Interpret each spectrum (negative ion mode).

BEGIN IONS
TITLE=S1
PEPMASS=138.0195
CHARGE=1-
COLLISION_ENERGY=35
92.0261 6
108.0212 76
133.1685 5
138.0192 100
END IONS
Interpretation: C6H4NO3-; most likely C6H5NO3 as [M-H]-. No structure assigned. Observed at 8.4 min.

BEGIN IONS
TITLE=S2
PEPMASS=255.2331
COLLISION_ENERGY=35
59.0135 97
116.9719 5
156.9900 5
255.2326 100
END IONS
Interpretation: C16H31O2-; most likely C16H32O2 as [M-H]-. No structure assigned. (p = 0.79). Observed at 8.4 min.
Peaks:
m/z 255.2326 C16H31O2- precursor
m/z 59.0135 C2H3O2-
Chance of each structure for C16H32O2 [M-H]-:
Palmitic acid, CCCCCCCCCCCCCCCC(=O)O, p=0.35
Tetradecyl acetate, CCCCCCCCCCCCCCOC(C)=O, p=0.11
something else, p=0.54

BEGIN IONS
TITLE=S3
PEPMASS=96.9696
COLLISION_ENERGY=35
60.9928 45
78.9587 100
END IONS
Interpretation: CH2ClO3-; most likely CH3ClO3 as [M-H]-. No structure assigned. A better scan would help confirm this. (p = 0.77). Observed at 8.4 min.
Peaks:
m/z 78.9587 CClO2- loss of H2O
m/z 60.9928 CHO3- loss of HCl
Chance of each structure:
chloromethanetriol, OC(O)(O)Cl as [M-H]-, p=0.32
Carbonic acid, O=C(O)O as [M+Cl]-, p=0.06
something else, p=0.62

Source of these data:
Species: Vibrio cholerae
MS platform: Thermo Fusion Orbitrap
Method: hilic neg
Material: bacterial cells
Strain: N16961 background
This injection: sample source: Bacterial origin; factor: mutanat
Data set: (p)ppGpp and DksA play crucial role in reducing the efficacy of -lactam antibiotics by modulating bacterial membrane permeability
